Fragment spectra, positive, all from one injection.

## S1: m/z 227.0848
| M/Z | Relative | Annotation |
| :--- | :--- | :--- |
| 50.964 | 3 |  |
| 66.880 | 4 |  |
| 86.097 | 24 | C5H12N+ |
| 101.060 | 5 | C5H9O2+ |
| 117.987 | 5 |  |
| 126.055 | 18 | C6H8NO2+ |
| 157.061 | 20 |  |
| 166.070 | 6 |  |
| 227.085 | 100 | C10H15N2O2S+ (precursor) |
Annotation?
Best ion formula, uncertain: C10H15N2O2S+. The call may need more than this one scan. Observed at 2.4 min.

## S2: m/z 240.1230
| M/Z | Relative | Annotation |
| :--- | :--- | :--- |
| 59.066 | 4 |  |
| 72.907 | 5 |  |
| 84.081 | 4 | C5H10N+ |
| 117.114 | 4 |  |
| 123.936 | 4 |  |
| 126.055 | 8 | C6H8NO2+ |
| 194.117 | 82 | C11H16NO2+ |
| 222.075 | 7 |  |
| 240.123 | 100 | C12H18NO4+ (precursor) |
What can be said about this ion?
Best ion formula, uncertain: C12H18NO4+. Likely class: Carboxylic acids and derivatives. Observed at 2.3 min.

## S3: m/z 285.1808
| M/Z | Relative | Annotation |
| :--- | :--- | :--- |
| 67.004 | 3 |  |
| 101.060 | 16 | C5H9O2+ |
| 145.968 | 3 |  |
| 168.101 | 6 | C9H14NO2+ |
| 186.093 | 5 |  |
| 255.111 | 4 |  |
| 267.115 | 4 |  |
| 285.181 | 100 | C14H25N2O4+ (precursor) |
What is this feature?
Ion C14H25N2O4+, likely [M+H]+ of C14H24N2O4; structure open. This scan alone may not settle the call. Observed at 2.3 min.

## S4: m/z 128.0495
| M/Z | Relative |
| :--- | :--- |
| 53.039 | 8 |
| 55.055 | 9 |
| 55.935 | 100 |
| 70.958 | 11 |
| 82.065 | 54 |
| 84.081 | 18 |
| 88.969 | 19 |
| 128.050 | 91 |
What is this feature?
Composition C9H6N+; not identified further. This ion alone may not settle the call. Some main peaks are unassigned, so the spectrum may be mixed. Observed at 2.3 min.

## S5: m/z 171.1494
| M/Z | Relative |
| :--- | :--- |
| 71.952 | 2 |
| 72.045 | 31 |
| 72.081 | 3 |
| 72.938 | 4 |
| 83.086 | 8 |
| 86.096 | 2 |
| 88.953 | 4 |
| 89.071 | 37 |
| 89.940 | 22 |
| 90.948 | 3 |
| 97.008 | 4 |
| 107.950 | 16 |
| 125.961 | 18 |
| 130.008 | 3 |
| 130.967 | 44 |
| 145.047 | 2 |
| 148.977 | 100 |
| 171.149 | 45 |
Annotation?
Best ion formula, uncertain: C9H19N2O+. Some main peaks are unassigned, so the spectrum may be mixed. Observed at 2.4 min.

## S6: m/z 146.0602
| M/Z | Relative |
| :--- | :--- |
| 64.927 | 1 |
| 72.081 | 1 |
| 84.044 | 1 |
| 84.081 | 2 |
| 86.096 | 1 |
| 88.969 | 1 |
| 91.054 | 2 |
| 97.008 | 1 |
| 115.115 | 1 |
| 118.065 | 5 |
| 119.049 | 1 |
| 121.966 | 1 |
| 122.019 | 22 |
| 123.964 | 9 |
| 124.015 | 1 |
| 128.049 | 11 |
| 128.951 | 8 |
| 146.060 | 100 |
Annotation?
Composition C9H8NO+; not identified further. Observed at 2.3 min.

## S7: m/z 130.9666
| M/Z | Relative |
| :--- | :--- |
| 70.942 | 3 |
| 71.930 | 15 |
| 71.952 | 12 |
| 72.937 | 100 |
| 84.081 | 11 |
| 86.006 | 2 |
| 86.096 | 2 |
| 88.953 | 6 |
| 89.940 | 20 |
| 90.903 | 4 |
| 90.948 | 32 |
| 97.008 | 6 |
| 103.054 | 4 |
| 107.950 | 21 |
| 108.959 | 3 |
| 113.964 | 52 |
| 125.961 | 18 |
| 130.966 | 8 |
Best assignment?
Likely inorganic or metal-containing ion. Observed at 2.3 min.

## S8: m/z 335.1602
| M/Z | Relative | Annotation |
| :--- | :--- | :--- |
| 55.055 | 4 | C4H7+ |
| 70.065 | 2 | C4H8N+ |
| 84.958 | 2 |  |
| 100.105 | 2 |  |
| 101.060 | 2 | C5H9O2+ |
| 135.055 | 2 | C7H7N2O+ |
| 183.138 | 2 | C11H19O2+ |
| 235.108 | 28 | C12H15N2O3+ |
| 236.111 | 3 |  |
| 335.160 | 100 | C17H23N2O5+ (precursor) |
Annotation?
Ion C17H23N2O5+, likely [M+H]+ of C17H22N2O5; structure open. This scan alone may not settle the call. Observed at 2.4 min.

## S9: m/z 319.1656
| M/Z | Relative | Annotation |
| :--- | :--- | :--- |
| 101.060 | 3 | C5H9O2+ |
| 119.061 | 4 | C7H7N2+ |
| 198.233 | 3 |  |
| 219.113 | 33 | C12H15N2O2+ |
| 303.026 | 3 |  |
| 319.165 | 100 | C17H23N2O4+ (precursor) |
Best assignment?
Best ion formula, uncertain: C17H23N2O4+. This scan alone may not settle the call. Observed at 2.2 min.

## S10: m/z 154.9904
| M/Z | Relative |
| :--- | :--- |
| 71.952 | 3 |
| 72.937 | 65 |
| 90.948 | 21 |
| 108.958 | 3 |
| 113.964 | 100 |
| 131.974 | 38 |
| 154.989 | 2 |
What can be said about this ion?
Likely inorganic or metal-containing ion. Observed at 2.3 min.

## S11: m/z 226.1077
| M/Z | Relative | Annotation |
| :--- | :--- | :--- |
| 55.055 | 10 | C4H7+ |
| 61.929 | 6 |  |
| 84.081 | 8 | C5H10N+ |
| 100.112 | 6 |  |
| 101.060 | 26 | C5H9O2+ |
| 125.060 | 7 | C7H9O2+ |
| 126.055 | 61 | C6H8NO2+ |
| 127.058 | 6 |  |
| 163.111 | 14 |  |
| 226.108 | 100 | C11H16NO4+ (precursor) |
Which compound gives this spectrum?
Best ion formula, uncertain: C11H16NO4+. This scan alone may not settle the call. Observed at 2.3 min.
Chance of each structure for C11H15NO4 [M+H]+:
- 5-(3-hydroxy-2-methyl-4-oxo-1-pyridinyl)pentanoic acid, Cc1c(O)c(=O)ccn1CCCCC(=O)O 9%
- Cc1c(O)c(=O)ccn1C1CCC(CO)O1 3%
- something else 88%

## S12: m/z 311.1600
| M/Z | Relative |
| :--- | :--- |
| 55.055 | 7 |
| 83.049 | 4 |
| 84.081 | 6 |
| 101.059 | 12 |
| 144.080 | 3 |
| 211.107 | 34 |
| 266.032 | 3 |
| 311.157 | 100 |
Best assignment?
Candidate ion formulas, none certain: C15H23N2O5+ (82% of fragment height). Top candidate: [M+H]+ of C15H22N2O5. Under C15H23N2O5+: fragment formulas: 211.107 C10H15N2O3+, 144.080 C10H10N+, 101.059 C5H9O2+, 84.081 C5H10N+, 83.049 C5H7O+, 55.055 C4H7+. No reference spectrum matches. Observed at 2.3 min.

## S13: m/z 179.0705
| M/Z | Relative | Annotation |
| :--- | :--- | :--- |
| 56.965 | 10 |  |
| 58.066 | 2 |  |
| 59.988 | 1 |  |
| 91.054 | 2 | C7H7+ |
| 97.992 | 6 |  |
| 116.003 | 2 |  |
| 119.050 | 7 | C8H7O+ |
| 123.044 | 28 | C7H7O2+ |
| 151.076 | 5 | C9H11O2+ |
| 155.974 | 2 |  |
| 161.060 | 13 | C10H9O2+ |
| 168.926 | 1 |  |
| 179.071 | 100 | C10H11O3+ (precursor) |
What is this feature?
Ion C10H11O3+, likely [M+H]+ of C10H10O3; structure open. Observed at 2.2 min.
Chance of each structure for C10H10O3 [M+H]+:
- 5,6-dihydroxy-2-methyl-2,3-dihydroinden-1-one, CC1Cc2cc(O)c(O)cc2C1=O 9%
- Coniferyl aldehyde, COc1cc(C=CC=O)ccc1O 5%
- something else 86%

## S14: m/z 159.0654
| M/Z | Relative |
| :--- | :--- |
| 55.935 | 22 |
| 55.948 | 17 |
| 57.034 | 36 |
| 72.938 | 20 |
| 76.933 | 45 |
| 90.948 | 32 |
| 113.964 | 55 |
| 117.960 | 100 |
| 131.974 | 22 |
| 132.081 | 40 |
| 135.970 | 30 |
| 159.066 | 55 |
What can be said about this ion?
Likely inorganic or metal-containing ion. This scan alone may not settle the call. Observed at 2.2 min.

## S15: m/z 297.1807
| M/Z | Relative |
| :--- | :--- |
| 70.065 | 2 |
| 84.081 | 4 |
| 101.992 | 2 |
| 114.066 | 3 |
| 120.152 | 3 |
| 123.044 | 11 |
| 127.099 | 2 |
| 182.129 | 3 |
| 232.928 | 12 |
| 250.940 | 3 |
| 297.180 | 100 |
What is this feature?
Likely inorganic or metal-containing ion. This scan alone may not settle the call. Observed at 2.4 min.

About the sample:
Species: Rattus norvegicus
Acquired on: Q Exactive
Sample: extract: 50% MeOH; method: C18 reverse phase, positive mode, Q Exactive; setting: site MI; material: cecum
Data set: CMI - SEED - Cecum Metabolomics
Keywords: rat, cecum, SEED, CMI
